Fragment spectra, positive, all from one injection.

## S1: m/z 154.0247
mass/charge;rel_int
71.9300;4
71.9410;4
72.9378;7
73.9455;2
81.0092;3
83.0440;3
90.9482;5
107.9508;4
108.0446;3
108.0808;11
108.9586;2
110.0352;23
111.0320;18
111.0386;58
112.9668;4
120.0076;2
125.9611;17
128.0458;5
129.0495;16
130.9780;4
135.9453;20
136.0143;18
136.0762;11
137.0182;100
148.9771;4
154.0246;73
Best ion formula, uncertain: C5H4N3O3+. The call may need more than this one scan. Observed at 331 s.

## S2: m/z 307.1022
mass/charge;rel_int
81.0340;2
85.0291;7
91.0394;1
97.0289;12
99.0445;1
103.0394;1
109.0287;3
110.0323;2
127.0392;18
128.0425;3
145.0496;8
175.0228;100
Best ion formula, uncertain: C12H19O9+. Observed at 332 s.

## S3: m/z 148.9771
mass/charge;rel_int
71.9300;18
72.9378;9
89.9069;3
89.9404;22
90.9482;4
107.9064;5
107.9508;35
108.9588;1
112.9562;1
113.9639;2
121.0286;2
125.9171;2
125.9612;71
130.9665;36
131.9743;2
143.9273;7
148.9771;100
Likely inorganic or metal-containing ion. Estimated probability 0.80. Observed at 372 s.

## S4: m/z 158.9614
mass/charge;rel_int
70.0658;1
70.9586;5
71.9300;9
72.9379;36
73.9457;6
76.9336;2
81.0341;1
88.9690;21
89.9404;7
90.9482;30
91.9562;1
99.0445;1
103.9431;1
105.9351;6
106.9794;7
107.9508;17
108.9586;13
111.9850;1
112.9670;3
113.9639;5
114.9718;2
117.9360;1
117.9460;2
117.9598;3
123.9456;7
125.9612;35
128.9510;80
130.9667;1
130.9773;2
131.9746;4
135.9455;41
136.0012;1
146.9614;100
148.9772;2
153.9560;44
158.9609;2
Likely inorganic or metal-containing ion. Estimated probability 0.80. Observed at 373 s.

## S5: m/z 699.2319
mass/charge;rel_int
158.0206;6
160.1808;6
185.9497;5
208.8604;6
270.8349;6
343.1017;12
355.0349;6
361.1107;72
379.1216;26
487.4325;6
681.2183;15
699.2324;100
Best ion formula, uncertain: C26H44NaO20+. Estimated probability 0.50. Observed at 375 s.
Peak assignments: m/z 343.1017 C13H20NaO9+ | m/z 361.1107 C13H22NaO10+ | m/z 379.1216 C13H24NaO11+ | m/z 699.2324 precursor

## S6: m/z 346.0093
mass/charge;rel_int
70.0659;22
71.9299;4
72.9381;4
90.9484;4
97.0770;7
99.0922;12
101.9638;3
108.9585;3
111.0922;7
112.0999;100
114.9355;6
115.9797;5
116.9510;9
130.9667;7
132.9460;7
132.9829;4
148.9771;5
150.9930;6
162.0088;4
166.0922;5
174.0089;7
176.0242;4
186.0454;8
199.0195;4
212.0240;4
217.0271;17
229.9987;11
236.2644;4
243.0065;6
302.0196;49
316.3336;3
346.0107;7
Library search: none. No confident formula. Losses from the precursor: CO2 to 302.0196. Low-mass fragments fit 111.0922 C6H11N2+, 99.0922 C5H11N2+. Observed at 386 s.

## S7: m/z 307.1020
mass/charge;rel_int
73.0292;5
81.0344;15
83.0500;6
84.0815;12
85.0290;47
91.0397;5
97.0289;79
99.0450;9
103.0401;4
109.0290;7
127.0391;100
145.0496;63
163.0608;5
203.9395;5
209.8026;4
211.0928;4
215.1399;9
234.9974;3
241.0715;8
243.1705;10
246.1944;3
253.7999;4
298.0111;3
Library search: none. No confident formula. Losses from the precursor: C6H10O5 to 145.0496, C6H12O6 to 127.0391. Low-mass fragments fit 127.0391 C6H7O3+, 109.0290 C6H5O2+, 97.0289 C5H5O2+, 91.0397 C3H7O3+, 85.0290 C4H5O2+. Observed at 407 s.

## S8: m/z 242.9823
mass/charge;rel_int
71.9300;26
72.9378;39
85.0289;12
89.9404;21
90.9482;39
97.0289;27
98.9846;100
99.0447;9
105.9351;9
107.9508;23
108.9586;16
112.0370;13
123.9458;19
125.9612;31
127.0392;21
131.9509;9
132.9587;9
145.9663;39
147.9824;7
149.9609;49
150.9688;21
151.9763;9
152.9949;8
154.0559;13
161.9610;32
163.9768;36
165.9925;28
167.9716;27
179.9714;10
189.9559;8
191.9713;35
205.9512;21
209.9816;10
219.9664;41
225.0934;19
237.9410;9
Likely inorganic or metal-containing ion. Estimated probability 0.80. Observed at 412 s.

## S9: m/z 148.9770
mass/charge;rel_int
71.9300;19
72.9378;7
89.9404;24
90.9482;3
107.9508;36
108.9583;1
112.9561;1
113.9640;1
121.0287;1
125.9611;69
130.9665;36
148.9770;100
Likely inorganic or metal-containing ion. Estimated probability 0.80. Observed at 416 s.

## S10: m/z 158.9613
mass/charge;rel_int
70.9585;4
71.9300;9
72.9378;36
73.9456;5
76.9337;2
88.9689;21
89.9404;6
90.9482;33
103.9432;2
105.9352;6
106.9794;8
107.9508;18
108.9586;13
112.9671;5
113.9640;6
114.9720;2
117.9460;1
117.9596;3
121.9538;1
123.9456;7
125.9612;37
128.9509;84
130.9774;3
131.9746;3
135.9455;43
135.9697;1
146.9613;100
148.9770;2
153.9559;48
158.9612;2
Likely inorganic or metal-containing ion. Estimated probability 0.80. Observed at 418 s.

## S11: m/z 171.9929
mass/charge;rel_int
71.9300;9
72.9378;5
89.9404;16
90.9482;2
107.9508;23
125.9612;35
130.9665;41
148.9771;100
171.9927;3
Likely inorganic or metal-containing ion. Estimated probability 0.80. Observed at 420 s.

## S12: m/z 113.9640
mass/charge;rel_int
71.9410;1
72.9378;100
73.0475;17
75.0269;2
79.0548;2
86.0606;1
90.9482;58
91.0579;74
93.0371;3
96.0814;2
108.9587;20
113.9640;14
Probably not a sample metabolite as such: iron adduct ion, FeC2H4NO+. Estimated probability 0.97. Observed at 422 s.

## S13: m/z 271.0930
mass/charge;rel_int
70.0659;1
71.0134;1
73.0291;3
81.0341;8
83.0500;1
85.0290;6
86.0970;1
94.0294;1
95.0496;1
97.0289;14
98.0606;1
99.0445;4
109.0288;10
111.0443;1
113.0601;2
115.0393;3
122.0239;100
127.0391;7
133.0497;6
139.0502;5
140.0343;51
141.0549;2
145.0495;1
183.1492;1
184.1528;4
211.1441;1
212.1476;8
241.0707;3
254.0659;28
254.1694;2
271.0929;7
Likely formula C11H14N2O6 ([M+H]+, ion C11H15N2O6+). Estimated probability 0.74. Observed at 437 s.
Peak assignments: m/z 81.0341 C5H5O+ | m/z 85.0290 C4H5O2+ | m/z 97.0289 C5H5O2+ | m/z 109.0288 C6H5O2+ | m/z 122.0239 C6H4NO2+ | m/z 127.0391 C6H7O3+ | m/z 133.0497 C5H9O4+ | m/z 139.0502 C6H7N2O2+ | m/z 140.0343 C6H6NO3+ | m/z 254.0659 C11H12NO6+ (loss of NH3) | m/z 271.0929 precursor

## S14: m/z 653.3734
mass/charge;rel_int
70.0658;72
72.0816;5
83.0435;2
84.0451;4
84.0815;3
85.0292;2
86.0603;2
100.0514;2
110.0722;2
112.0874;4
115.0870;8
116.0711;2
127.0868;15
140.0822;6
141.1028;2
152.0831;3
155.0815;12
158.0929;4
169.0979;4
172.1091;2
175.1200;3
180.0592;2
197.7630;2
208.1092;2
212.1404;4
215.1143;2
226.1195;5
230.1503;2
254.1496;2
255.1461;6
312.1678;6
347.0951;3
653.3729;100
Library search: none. No confident formula. Low-mass fragments fit 169.0979 C8H13N2O2+, 158.0929 C6H12N3O2+, 155.0815 C7H11N2O2+, 140.0822 C6H10N3O+, 127.0868 C6H11N2O+, 115.0870 C5H11N2O+, 112.0874 C5H10N3+, 84.0451 C4H6NO+, 70.0658 C4H8N+. Often a marker: 70.0658 (proline immonium); isomers are possible. Observed at 438 s.

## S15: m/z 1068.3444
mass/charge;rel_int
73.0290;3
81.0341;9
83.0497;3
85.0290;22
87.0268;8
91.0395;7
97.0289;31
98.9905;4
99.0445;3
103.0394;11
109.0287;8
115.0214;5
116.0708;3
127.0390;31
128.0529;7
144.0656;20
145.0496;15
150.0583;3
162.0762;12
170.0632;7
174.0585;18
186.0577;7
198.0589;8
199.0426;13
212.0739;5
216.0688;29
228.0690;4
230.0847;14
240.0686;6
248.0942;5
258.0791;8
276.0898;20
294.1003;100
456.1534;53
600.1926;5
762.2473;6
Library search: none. No confident formula. Low-mass fragments fit 145.0496 C6H9O4+, 144.0656 C6H10NO3+, 127.0390 C6H7O3+, 109.0287 C6H5O2+, 103.0394 C4H7O3+, 97.0289 C5H5O2+, 91.0395 C3H7O3+, 85.0290 C4H5O2+, 81.0341 C5H5O+. Observed at 439 s.

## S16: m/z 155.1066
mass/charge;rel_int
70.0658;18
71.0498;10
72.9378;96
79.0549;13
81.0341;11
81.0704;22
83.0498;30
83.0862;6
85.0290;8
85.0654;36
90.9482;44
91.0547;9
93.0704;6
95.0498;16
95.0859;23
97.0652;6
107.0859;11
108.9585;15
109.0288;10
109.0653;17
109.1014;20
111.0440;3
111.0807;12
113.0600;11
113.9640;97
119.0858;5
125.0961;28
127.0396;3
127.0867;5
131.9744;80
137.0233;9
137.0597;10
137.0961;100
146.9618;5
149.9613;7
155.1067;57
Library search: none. No confident formula. Losses from the precursor: H2O to 137.0961, CH2O to 125.0961, CH2O2 to 109.1014, C2H4O2 to 95.0859. Low-mass fragments fit 137.0961 C9H13O+, 127.0867 C6H11N2O+, 125.0961 C8H13O+, 113.0600 C6H9O2+, 111.0807 C7H11O+, 109.1014 C8H13+, 109.0653 C7H9O+, 107.0859 C8H11+, 97.0652 C6H9O+, 95.0859 C7H11+, 95.0498 C6H7O+, 93.0704 C7H9+, 85.0654 C5H9O+, 85.0290 C4H5O2+, 83.0862 C6H11+, 83.0498 C5H7O+, 81.0704 C6H9+, 81.0341 C5H5O+, 79.0549 C6H7+, 71.0498 C4H7O+. Observed at 439 s.

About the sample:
Organism listed for the study: Streptomyces
MS platform: Q Exactive
Title: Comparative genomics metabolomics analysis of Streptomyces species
